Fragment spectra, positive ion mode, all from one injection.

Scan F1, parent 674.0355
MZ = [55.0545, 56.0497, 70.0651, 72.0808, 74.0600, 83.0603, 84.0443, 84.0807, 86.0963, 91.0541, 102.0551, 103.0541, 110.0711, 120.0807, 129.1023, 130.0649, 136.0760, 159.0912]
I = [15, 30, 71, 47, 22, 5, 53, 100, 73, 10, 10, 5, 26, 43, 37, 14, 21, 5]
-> Small ions: 159.0912 C10H11N2+, 136.0760 C8H10NO+, 130.0649 C9H8N+, 129.1023 C6H13N2O+, 120.0807 C8H10N+, 110.0711 C5H8N3+, 102.0551 C4H8NO2+, 91.0541 C7H7+, 86.0963 C5H12N+, 84.0807 C5H10N+, 84.0443 C4H6NO+, 74.0600 C3H8NO+, 72.0808 C4H10N+, 70.0651 C4H8N+, 56.0497 C3H6N+, 55.0545 C4H7+. Commonly read as 136.0760 (tyrosine immonium), 120.0807 (phenylalanine immonium), 110.0711 (histidine immonium), though other structures fit. No confident formula. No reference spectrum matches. tR 2.5 min.

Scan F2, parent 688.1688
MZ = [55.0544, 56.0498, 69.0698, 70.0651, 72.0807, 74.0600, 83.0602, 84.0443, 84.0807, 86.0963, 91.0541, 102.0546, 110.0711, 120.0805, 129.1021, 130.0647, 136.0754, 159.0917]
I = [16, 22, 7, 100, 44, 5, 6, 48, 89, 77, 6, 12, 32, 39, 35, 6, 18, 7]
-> Small ions: 159.0917 C10H11N2+, 136.0754 C8H10NO+, 130.0647 C9H8N+, 129.1021 C6H13N2O+, 120.0805 C8H10N+, 110.0711 C5H8N3+, 102.0546 C4H8NO2+, 91.0541 C7H7+, 86.0963 C5H12N+, 84.0807 C5H10N+, 84.0443 C4H6NO+, 83.0602 C4H7N2+, 72.0807 C4H10N+, 70.0651 C4H8N+, 69.0698 C5H9+, 56.0498 C3H6N+, 55.0544 C4H7+. Commonly read as 136.0754 (tyrosine immonium), 120.0805 (phenylalanine immonium), 110.0711 (histidine immonium), though other structures fit. No confident formula. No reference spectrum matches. tR 2.5 min.

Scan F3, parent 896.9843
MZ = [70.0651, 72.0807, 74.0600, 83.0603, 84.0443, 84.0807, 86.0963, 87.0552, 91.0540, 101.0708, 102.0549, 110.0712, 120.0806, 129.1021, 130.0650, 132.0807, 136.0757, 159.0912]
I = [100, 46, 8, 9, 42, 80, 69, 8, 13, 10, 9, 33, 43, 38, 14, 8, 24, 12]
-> Small ions: 159.0912 C10H11N2+, 136.0757 C8H10NO+, 132.0807 C9H10N+, 130.0650 C9H8N+, 129.1021 C6H13N2O+, 120.0806 C8H10N+, 110.0712 C5H8N3+, 102.0549 C4H8NO2+, 101.0708 C4H9N2O+, 91.0540 C7H7+, 87.0552 C3H7N2O+, 86.0963 C5H12N+, 84.0807 C5H10N+, 84.0443 C4H6NO+, 83.0603 C4H7N2+, 74.0600 C3H8NO+, 72.0807 C4H10N+, 70.0651 C4H8N+. Commonly read as 136.0757 (tyrosine immonium), 120.0806 (phenylalanine immonium), 110.0712 (histidine immonium), though other structures fit. No confident formula. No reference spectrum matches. tR 2.6 min.

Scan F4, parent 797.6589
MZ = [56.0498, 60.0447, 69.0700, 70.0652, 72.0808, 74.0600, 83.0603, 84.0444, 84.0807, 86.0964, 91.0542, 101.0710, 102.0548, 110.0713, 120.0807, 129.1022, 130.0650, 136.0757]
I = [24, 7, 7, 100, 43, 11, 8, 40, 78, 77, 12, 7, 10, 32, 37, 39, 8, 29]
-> Small ions: 136.0757 C8H10NO+, 130.0650 C9H8N+, 129.1022 C6H13N2O+, 120.0807 C8H10N+, 110.0713 C5H8N3+, 102.0548 C4H8NO2+, 101.0710 C4H9N2O+, 91.0542 C7H7+, 86.0964 C5H12N+, 84.0807 C5H10N+, 84.0444 C4H6NO+, 83.0603 C4H7N2+, 74.0600 C3H8NO+, 72.0808 C4H10N+, 70.0652 C4H8N+, 69.0700 C5H9+, 60.0447 C2H6NO+, 56.0498 C3H6N+. Commonly read as 136.0757 (tyrosine immonium), 120.0807 (phenylalanine immonium), 110.0713 (histidine immonium), though other structures fit. No confident formula. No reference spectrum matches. tR 2.6 min.

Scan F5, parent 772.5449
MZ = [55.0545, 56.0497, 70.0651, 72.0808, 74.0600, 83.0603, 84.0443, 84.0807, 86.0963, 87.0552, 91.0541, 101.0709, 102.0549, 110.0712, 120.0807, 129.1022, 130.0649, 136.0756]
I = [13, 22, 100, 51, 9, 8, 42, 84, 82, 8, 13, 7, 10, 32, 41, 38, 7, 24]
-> Small ions: 136.0756 C8H10NO+, 130.0649 C9H8N+, 129.1022 C6H13N2O+, 120.0807 C8H10N+, 110.0712 C5H8N3+, 102.0549 C4H8NO2+, 101.0709 C4H9N2O+, 91.0541 C7H7+, 87.0552 C3H7N2O+, 86.0963 C5H12N+, 84.0807 C5H10N+, 84.0443 C4H6NO+, 83.0603 C4H7N2+, 74.0600 C3H8NO+, 72.0808 C4H10N+, 70.0651 C4H8N+, 56.0497 C3H6N+, 55.0545 C4H7+. Commonly read as 136.0756 (tyrosine immonium), 120.0807 (phenylalanine immonium), 110.0712 (histidine immonium), though other structures fit. No confident formula. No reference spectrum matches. tR 2.6 min.

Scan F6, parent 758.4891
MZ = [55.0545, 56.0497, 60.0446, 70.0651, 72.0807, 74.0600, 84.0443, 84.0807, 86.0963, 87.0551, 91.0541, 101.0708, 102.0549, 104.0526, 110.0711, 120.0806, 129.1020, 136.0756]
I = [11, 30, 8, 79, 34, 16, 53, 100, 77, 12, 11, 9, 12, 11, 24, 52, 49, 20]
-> Small ions: 136.0756 C8H10NO+, 129.1020 C6H13N2O+, 120.0806 C8H10N+, 110.0711 C5H8N3+, 102.0549 C4H8NO2+, 101.0708 C4H9N2O+, 91.0541 C7H7+, 87.0551 C3H7N2O+, 86.0963 C5H12N+, 84.0807 C5H10N+, 84.0443 C4H6NO+, 74.0600 C3H8NO+, 72.0807 C4H10N+, 70.0651 C4H8N+, 60.0446 C2H6NO+, 56.0497 C3H6N+, 55.0545 C4H7+. Commonly read as 136.0756 (tyrosine immonium), 120.0806 (phenylalanine immonium), 110.0711 (histidine immonium), though other structures fit. Tentative formulas, best first: C37H68N5O11+, score 0.13. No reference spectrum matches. tR 2.7 min.

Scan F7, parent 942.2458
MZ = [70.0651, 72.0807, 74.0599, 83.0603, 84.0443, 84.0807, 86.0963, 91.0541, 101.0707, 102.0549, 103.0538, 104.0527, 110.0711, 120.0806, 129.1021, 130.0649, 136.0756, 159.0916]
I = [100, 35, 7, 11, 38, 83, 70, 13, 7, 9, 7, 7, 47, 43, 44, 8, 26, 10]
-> Small ions: 159.0916 C10H11N2+, 136.0756 C8H10NO+, 130.0649 C9H8N+, 129.1021 C6H13N2O+, 120.0806 C8H10N+, 110.0711 C5H8N3+, 103.0538 C8H7+, 102.0549 C4H8NO2+, 101.0707 C4H9N2O+, 91.0541 C7H7+, 86.0963 C5H12N+, 84.0807 C5H10N+, 84.0443 C4H6NO+, 83.0603 C4H7N2+, 74.0599 C3H8NO+, 72.0807 C4H10N+, 70.0651 C4H8N+. Commonly read as 136.0756 (tyrosine immonium), 120.0806 (phenylalanine immonium), 110.0711 (histidine immonium), though other structures fit. No confident formula. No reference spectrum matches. tR 2.7 min.

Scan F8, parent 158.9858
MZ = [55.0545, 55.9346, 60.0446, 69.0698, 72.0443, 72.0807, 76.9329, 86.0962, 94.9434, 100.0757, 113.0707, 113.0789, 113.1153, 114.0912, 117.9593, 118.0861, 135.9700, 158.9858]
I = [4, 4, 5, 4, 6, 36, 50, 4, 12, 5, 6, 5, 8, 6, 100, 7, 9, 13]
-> Probably not a sample metabolite as such: chromium adduct ion, CrC3H6N3Na+. Estimated probability 0.72. tR 2.7 min.

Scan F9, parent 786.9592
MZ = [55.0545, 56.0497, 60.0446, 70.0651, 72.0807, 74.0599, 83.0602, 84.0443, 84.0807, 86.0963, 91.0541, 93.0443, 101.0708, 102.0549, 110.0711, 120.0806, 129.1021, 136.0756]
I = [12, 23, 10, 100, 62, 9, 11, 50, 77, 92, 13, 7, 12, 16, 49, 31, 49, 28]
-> Small ions: 136.0756 C8H10NO+, 129.1021 C6H13N2O+, 120.0806 C8H10N+, 110.0711 C5H8N3+, 102.0549 C4H8NO2+, 101.0708 C4H9N2O+, 93.0443 C5H5N2+, 91.0541 C7H7+, 86.0963 C5H12N+, 84.0807 C5H10N+, 84.0443 C4H6NO+, 83.0602 C4H7N2+, 74.0599 C3H8NO+, 72.0807 C4H10N+, 70.0651 C4H8N+, 60.0446 C2H6NO+, 56.0497 C3H6N+, 55.0545 C4H7+. Commonly read as 136.0756 (tyrosine immonium), 120.0806 (phenylalanine immonium), 110.0711 (histidine immonium), though other structures fit. No confident formula. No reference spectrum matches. tR 2.7 min.

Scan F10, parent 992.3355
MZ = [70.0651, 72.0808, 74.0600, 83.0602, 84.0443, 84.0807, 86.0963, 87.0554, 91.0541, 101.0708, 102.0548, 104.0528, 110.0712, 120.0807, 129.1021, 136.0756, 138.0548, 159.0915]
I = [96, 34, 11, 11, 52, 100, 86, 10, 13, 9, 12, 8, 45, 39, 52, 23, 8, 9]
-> Small ions: 159.0915 C10H11N2+, 138.0548 C7H8NO2+, 136.0756 C8H10NO+, 129.1021 C6H13N2O+, 120.0807 C8H10N+, 110.0712 C5H8N3+, 102.0548 C4H8NO2+, 101.0708 C4H9N2O+, 91.0541 C7H7+, 87.0554 C3H7N2O+, 86.0963 C5H12N+, 84.0807 C5H10N+, 84.0443 C4H6NO+, 83.0602 C4H7N2+, 74.0600 C3H8NO+, 72.0808 C4H10N+, 70.0651 C4H8N+. Commonly read as 136.0756 (tyrosine immonium), 120.0807 (phenylalanine immonium), 110.0712 (histidine immonium), though other structures fit. No confident formula. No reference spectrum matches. tR 2.8 min.

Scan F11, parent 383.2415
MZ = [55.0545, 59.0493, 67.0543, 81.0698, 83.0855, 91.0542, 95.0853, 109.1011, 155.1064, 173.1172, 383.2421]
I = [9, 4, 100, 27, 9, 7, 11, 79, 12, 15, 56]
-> Tentative formulas, best first: C21H35O6+, score 0.59. Assuming C21H35O6+: fragment formulas: 173.1172 C9H17O3+, 155.1064 C9H15O2+, 109.1011 C8H13+, 95.0853 C7H11+, 91.0542 C7H7+, 83.0855 C6H11+, 81.0698 C6H9+, 67.0543 C5H7+, 59.0493 C3H7O+, 55.0545 C4H7+. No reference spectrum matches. tR 2.8 min.

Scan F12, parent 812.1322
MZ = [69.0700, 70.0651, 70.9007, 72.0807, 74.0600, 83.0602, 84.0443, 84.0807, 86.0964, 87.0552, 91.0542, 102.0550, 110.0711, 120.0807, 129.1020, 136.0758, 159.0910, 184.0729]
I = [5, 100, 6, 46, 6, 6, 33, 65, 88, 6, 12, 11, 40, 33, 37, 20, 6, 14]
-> Small ions: 159.0910 C10H11N2+, 136.0758 C8H10NO+, 129.1020 C6H13N2O+, 120.0807 C8H10N+, 110.0711 C5H8N3+, 102.0550 C4H8NO2+, 91.0542 C7H7+, 87.0552 C3H7N2O+, 86.0964 C5H12N+, 84.0807 C5H10N+, 84.0443 C4H6NO+, 83.0602 C4H7N2+, 74.0600 C3H8NO+, 72.0807 C4H10N+, 70.0651 C4H8N+, 69.0700 C5H9+. Commonly read as 136.0758 (tyrosine immonium), 120.0807 (phenylalanine immonium), 110.0711 (histidine immonium), though other structures fit. No confident formula. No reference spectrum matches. tR 2.8 min.

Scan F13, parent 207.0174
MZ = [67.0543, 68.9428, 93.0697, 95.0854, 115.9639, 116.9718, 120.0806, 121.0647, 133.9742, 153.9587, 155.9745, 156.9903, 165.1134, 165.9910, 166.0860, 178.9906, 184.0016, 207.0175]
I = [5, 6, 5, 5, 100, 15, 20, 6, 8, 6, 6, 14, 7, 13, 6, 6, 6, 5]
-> Reads as inorganic or metal-containing ion. Estimated probability 0.80. tR 2.8 min.

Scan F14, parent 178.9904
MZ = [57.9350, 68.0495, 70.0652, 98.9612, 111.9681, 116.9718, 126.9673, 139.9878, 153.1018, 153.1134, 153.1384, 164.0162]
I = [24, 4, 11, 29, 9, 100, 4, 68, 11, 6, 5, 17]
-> No confident formula. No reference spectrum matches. tR 2.9 min.

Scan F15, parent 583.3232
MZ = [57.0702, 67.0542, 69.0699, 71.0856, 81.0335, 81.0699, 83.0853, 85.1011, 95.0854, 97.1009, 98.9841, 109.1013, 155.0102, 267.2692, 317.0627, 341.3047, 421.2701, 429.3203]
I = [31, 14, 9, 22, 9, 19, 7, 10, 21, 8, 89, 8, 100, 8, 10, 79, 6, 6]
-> Probably LPI 18:0, C27H53O12P, as [M+H-H2O]+. Estimated probability 0.85. tR 3.0 min.
Fragment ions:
- 57.0702: C4H9+
- 67.0542: C5H7+
- 69.0699: C5H9+
- 71.0856: C5H11+
- 81.0335: C5H5O+
- 81.0699: C6H9+
- 83.0853: C6H11+
- 85.1011: C6H13+
- 95.0854: C7H11+
- 97.1009: C7H13+
- 98.9841: H4O4P+
- 109.1013: C8H13+
- 155.0102: C3H8O5P+
- 317.0627: C9H18O10P+
- 341.3047: C21H41O3+
- 421.2701: C21H42O6P+
- 429.3203: C24H45O6+

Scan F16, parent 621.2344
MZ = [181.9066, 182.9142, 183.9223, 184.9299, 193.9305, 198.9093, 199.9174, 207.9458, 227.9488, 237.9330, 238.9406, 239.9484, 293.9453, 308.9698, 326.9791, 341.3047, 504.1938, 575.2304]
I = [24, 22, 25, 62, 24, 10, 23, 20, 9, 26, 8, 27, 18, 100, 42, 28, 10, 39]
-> Losses from the precursor: CH2O2 to 575.2304. No confident formula. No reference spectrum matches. tR 3.1 min.

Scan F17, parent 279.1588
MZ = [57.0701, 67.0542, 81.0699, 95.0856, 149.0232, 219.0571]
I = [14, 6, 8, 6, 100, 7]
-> [M+H]+ of C16H22O4; a weak lead is Dibutyl phthalate, CCCCOC(=O)c1ccccc1C(=O)OCCCC or something close to it. Estimated probability 0.65. tR 3.1 min.
Fragment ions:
- 57.0701: C4H9+
- 67.0542: C5H7+
- 81.0699: C6H9+
- 95.0856: C7H11+
- 149.0232: C8H5O3+
Candidates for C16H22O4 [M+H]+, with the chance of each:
- Dibutyl phthalate, CCCCOC(=O)c1ccccc1C(=O)OCCCC (0.65)
- Diisobutyl phthalate, CC(C)COC(=O)c1ccccc1C(=O)OCC(C)C (0.08)
- something else (0.27)

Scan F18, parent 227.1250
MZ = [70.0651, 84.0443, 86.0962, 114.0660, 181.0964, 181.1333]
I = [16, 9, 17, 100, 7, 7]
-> Ion formula probably C8H15N6O2+. Estimated probability 0.80. tR 3.6 min.
Fragment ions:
- 70.0651: C4H8N+
- 84.0443: C4H6NO+
- 86.0962: C5H12N+
- 114.0660: C4H8N3O+

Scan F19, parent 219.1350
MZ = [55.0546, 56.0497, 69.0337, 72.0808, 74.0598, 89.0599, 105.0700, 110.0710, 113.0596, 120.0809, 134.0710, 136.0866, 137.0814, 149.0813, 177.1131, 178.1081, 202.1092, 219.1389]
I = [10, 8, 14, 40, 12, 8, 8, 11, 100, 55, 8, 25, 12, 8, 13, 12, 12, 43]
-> Composition C10H15N6+; not identified further. Another ion of the same compound would help confirm this. Estimated probability 0.98. tR 3.7 min.
Fragment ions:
- 55.0546: C4H7+
- 56.0497: C3H6N+
- 72.0808: C4H10N+
- 110.0710: C5H8N3+
- 134.0710: C7H8N3+
- 136.0866: C7H10N3+
- 137.0814: C6H9N4+
- 149.0813: C7H9N4+
- 178.1081: C8H12N5+
- 202.1092: C10H12N5+

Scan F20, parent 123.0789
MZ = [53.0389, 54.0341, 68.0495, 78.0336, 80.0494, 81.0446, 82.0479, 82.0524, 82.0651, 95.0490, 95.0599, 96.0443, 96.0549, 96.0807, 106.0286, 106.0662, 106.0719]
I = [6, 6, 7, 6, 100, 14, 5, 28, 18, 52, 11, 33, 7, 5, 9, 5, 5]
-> Small ions: 95.0599 C5H7N2+, 95.0490 C6H7O+, 82.0651 C5H8N+, 81.0446 C4H5N2+, 80.0494 C5H6N+, 78.0336 C5H4N+, 68.0495 C4H6N+, 54.0341 C3H4N+, 53.0389 C4H5+. No confident formula. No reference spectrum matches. tR 4.4 min.

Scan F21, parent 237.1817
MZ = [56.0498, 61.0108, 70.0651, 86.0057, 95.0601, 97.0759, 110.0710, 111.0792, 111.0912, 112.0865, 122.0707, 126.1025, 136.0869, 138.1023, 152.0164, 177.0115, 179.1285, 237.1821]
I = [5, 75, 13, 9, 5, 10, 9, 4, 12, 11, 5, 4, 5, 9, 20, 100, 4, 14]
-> Composition C11H21N6+; not identified further. Another ion of the same compound would help confirm this. Much of the strong signal is not assigned to this ion. tR 4.8 min.

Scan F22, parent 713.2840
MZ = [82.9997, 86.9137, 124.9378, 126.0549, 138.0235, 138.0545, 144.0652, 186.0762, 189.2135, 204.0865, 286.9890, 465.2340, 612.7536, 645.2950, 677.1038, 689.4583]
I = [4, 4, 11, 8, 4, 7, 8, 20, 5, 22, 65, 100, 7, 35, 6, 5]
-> Small ions: 144.0652 C6H10NO3+, 138.0545 C7H8NO2+, 126.0549 C6H8NO2+. Tentative formulas, best first: C35H45N4O10S+, score 0.09. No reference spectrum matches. tR 5.6 min.

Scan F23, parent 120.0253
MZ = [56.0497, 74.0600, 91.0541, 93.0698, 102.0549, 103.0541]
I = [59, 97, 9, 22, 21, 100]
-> No confident formula. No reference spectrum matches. tR 5.8 min.

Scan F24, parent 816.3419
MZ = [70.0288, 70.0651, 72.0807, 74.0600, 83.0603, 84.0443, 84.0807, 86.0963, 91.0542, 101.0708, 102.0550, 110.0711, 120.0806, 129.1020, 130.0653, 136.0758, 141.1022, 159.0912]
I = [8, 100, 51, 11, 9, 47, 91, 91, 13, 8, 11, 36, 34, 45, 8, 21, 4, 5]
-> Small ions: 136.0758 C8H10NO+, 130.0653 C9H8N+, 129.1020 C6H13N2O+, 120.0806 C8H10N+, 110.0711 C5H8N3+, 102.0550 C4H8NO2+, 101.0708 C4H9N2O+, 91.0542 C7H7+, 86.0963 C5H12N+, 84.0807 C5H10N+, 84.0443 C4H6NO+, 83.0603 C4H7N2+, 74.0600 C3H8NO+, 72.0807 C4H10N+, 70.0651 C4H8N+, 70.0288 C3H4NO+. Commonly read as 136.0758 (tyrosine immonium), 120.0806 (phenylalanine immonium), 110.0711 (histidine immonium), though other structures fit. No confident formula. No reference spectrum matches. tR 5.9 min.

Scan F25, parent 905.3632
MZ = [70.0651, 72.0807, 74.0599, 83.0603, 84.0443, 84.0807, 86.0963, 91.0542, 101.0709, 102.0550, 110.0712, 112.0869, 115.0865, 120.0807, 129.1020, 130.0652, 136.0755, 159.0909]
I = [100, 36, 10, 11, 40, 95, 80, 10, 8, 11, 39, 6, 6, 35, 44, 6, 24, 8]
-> Small ions: 136.0755 C8H10NO+, 130.0652 C9H8N+, 129.1020 C6H13N2O+, 120.0807 C8H10N+, 115.0865 C5H11N2O+, 112.0869 C5H10N3+, 110.0712 C5H8N3+, 102.0550 C4H8NO2+, 101.0709 C4H9N2O+, 91.0542 C7H7+, 86.0963 C5H12N+, 84.0807 C5H10N+, 84.0443 C4H6NO+, 83.0603 C4H7N2+, 74.0599 C3H8NO+, 72.0807 C4H10N+, 70.0651 C4H8N+. Commonly read as 136.0755 (tyrosine immonium), 120.0807 (phenylalanine immonium), 110.0712 (histidine immonium), though other structures fit. No confident formula. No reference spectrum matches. tR 6.0 min.

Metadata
Acquired on: Q Exactive
Study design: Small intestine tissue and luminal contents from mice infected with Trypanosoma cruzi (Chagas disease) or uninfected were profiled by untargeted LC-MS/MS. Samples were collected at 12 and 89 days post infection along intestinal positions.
Run type: blank
Method: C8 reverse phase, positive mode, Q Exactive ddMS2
Data set: Mice GIMap Small-Intestine Positive
